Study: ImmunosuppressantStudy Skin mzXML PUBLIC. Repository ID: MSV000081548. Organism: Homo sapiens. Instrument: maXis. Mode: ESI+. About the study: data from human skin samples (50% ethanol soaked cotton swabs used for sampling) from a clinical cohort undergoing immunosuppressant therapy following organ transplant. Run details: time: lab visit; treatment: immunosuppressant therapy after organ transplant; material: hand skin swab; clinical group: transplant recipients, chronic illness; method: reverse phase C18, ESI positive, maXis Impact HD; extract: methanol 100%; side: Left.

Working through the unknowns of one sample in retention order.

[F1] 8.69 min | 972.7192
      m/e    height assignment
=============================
 227.2002       999 C14H27O2+
 283.2632       785
 972.7281       404 C50H102NO16+ precursor
 255.2333       358 C16H31O2+
 171.1375       289 C10H19O2+
 311.2950       273 C20H39O2+
 199.1670       269
 309.2805       184 C20H37O2+
 228.2022       174
 284.2654       170
 377.2078       121
 969.6075       121
 969.6833       121
 147.1151       119
 560.5082       111
 479.2222       105
 517.3879       105 C32H53O5+
 417.2574        97 C32H33+
Assignment: Likely formula C50H98O16 ([M+NH4]+, ion C50H102NO16+). Class: Glycerolipids. A better scan would help confirm this. Estimated probability 0.87.
Chance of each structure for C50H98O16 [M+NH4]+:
- CCCCCCCCCCCC(=O)OCCOCCOCCOCCOCCOCCOCCOCCOCCOCCOCCOCCOCCOC(=O)CCCCCCCCCCC (0.30)
- CCCCCCCCCCCCCC(=O)OCCOCCOCCOCCOCCOCCOCCOCCOCCOCCOCCOCCOCCOC(=O)CCCCCCCCC (in silico) (0.06)
- something else (0.64)

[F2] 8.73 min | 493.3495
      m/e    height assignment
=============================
 327.2522       999
 493.3492       767 C27H50NaO6+ precursor
 349.2349       527 C19H34NaO4+ (C8H16O2 lost)
 127.1116       338 C8H15O+
 328.2560       245
 253.0420       112
 309.1108        94
 350.2426        69
 329.2522        65
 110.1055        51
 365.1669        51
 490.3102        51
 347.2249        50
 478.2849        50
 350.1962        48
 104.0050        45
 109.1039        45
 351.2384        44
Assignment: Best ion formula, uncertain: C27H50NaO6+.

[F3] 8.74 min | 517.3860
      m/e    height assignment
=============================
 233.1157       999 C12H18NaO3+
 235.1296       378 C12H20NaO3+
 517.3909       283 C30H54NaO5+ precursor
 515.3514       252
 234.1167       116
 196.1345        99
 261.1475        94
 171.1332        88
 173.1319        88 C13H17+
 253.0451        83
 184.8812        81
 459.3440        77 C27H48NaO4+ (C3H6O lost)
 149.1361        70
 119.0873        68
 137.0632        68
 190.0389        68
 358.8765        68
  95.0521        66
Assignment: Likely formula C30H54O5 ([M+Na]+, ion C30H54NaO5+). A better scan would help confirm this. Estimated probability 0.82.

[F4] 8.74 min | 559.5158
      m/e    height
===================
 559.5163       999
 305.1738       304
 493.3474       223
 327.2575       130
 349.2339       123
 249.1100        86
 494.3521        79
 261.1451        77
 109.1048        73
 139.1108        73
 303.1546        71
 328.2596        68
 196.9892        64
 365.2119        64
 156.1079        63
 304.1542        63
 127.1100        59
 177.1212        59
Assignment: Best ion formula, uncertain: C34H68N2NaO2+. Another ion of the same compound would help confirm this.

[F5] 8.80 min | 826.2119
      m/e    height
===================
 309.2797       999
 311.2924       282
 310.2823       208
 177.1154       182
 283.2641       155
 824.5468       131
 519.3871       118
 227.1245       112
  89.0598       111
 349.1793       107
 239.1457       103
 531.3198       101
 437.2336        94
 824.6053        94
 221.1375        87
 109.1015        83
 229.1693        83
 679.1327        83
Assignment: Fragments with one fitting formula: 109.1015 C8H13+, 89.0598 C4H9O2+.

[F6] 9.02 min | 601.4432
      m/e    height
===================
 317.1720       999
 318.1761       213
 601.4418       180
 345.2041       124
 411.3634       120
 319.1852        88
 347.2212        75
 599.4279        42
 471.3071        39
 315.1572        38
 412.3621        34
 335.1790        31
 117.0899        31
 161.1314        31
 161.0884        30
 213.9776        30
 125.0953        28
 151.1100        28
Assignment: Best ion formula, uncertain: C37H61O6+. A better scan would help confirm this.

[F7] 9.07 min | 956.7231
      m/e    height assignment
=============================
 227.2010       999 C14H27O2+
 255.2327       882 C16H31O2+
 256.2368       200
 956.7239       174 C50H102NO15+ precursor
 228.2039       164
 199.1698       103 C12H23O2+
 283.2631        79
 271.2270        39
 299.2603        39
 229.2075        30
 309.2794        27
 177.1134        21
 284.2647        18
 311.2934        18
 954.7067        16
 527.4044        16
 257.2391        15
 175.0963        14
Assignment: Likely formula C50H98O15 ([M+NH4]+, ion C50H102NO15+). Estimated probability 0.89.
Chance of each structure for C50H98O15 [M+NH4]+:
- CCCCCCCCCCCCCC(=O)OCCOCCOCCOCCOCCOCCOCCOCCOCCOCCOCCOCCOC(=O)CCCCCCCCCCC (in silico) (0.22)
- something else (0.78)

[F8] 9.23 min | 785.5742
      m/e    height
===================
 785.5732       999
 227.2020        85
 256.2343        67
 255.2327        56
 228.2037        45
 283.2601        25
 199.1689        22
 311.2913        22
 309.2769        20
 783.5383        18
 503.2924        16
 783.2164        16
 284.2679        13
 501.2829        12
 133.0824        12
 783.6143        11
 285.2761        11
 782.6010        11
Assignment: The ion is C42H82NaO11+. Another ion of the same compound would help confirm this.

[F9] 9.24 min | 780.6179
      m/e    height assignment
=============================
 227.2012       999 C14H27O2+
 255.2323       813 C16H31O2+
 283.2638       356
 199.1701       277 C12H23O2+
 228.2050       135
 256.2366       133
 780.6174        95 C42H86NO11+ precursor
 284.2639        54
 257.2349        35
 229.2054        33
 309.2798        32
 311.2940        32
 777.5452        30
 111.1194        29
  81.0678        26
 778.5776        26
 200.1728        26
 415.3476        24
Assignment: Likely formula C42H82O11 ([M+NH4]+, ion C42H86NO11+). A better scan would help confirm this. Estimated probability 0.91.
Chance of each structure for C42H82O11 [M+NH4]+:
- CCCCCCCCCCCCCC(=O)OCCOCCOCCOCCOCCOCCOCCOCCOC(=O)CCCCCCCCCCC (in silico) (0.19)
- something else (0.81)

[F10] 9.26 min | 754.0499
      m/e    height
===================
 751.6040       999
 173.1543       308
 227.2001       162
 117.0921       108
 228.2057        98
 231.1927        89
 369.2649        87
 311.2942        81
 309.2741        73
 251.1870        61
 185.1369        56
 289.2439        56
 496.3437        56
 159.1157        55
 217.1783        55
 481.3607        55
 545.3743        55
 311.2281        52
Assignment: Fragments with one fitting formula: 173.1543 C10H21O2+, 117.0921 C6H13O2+.

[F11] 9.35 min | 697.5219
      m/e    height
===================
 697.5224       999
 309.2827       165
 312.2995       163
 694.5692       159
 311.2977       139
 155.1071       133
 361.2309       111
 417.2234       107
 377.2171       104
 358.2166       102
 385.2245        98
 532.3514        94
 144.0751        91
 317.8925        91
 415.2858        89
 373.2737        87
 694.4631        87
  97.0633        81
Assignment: Best ion formula, uncertain: C38H74NaO9+. Another ion of the same compound would help confirm this.

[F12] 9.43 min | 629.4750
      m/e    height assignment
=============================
 317.1725       999 C17H26NaO4+
 283.2628       431
 318.1747       280
 629.4747       226 C37H66NaO6+ precursor
 345.2027       168 C19H30NaO4+
 627.4612       143
 626.5007       130
 319.1883       119 C17H28NaO4+
 347.2167        98
 291.1922        90 C16H28NaO3+
 135.1210        81
 317.1101        80
 315.1538        74
 322.3308        72
 335.1367        71
 609.7370        71
 375.2477        69
 239.2039        67
Assignment: Best ion formula, uncertain: C37H66NaO6+. Another ion of the same compound would help confirm this. Estimated probability 0.71.

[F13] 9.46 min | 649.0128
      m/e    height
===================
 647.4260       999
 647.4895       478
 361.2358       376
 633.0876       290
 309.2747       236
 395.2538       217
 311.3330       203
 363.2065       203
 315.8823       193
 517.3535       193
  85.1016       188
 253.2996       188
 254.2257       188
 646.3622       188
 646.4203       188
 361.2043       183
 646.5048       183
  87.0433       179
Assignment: Fragments with one fitting formula: 87.0433 C4H7O2+, 85.1016 C6H13+.

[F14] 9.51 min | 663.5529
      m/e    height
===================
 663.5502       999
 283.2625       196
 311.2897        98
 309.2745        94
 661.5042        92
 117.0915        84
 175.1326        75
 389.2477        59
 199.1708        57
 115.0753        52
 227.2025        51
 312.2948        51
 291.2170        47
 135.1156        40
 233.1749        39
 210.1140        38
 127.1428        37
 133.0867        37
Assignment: Fragments with one fitting formula: 133.0867 C6H13O3+, 117.0915 C6H13O2+. Commonly read as 133.0867 (polyethylene glycol unit), though other structures fit.

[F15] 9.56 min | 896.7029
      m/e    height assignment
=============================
 283.2623       999
 227.2017       681 C14H27O2+
 311.2956       484 C20H39O2+
 199.1705       375 C12H23O2+
 255.2329       360 C16H31O2+
 896.7021       240 C48H98NO13+ precursor
 284.2666       221
 309.2794       207 C20H37O2+
 312.2968       115
 228.2028       106
 256.2346        88
 255.2005        64
  87.0415        56
 893.2461        53
 613.4034        52
 894.2455        51
 893.5827        49
 313.3048        48
Assignment: [M+NH4]+ of C48H94O13; a weak lead is CCCCCCCCCCCCCCCC(=O)OCCOCCOCCOCCOCCOCCOCCOCCOCCOCCOC(=O)CCCCCCCCCCC or something close to it. Estimated probability 0.51.
Chance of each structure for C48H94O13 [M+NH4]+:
- CCCCCCCCCCCCCCCC(=O)OCCOCCOCCOCCOCCOCCOCCOCCOCCOCCOC(=O)CCCCCCCCCCC (0.33)
- CCCCCCCCCCCCCCCCCC(=O)OCCOCCOCCOCCOCCOCCOCCOCCOCCOCCOC(=O)CCCCCCCCC (0.29)
- something else (0.38)
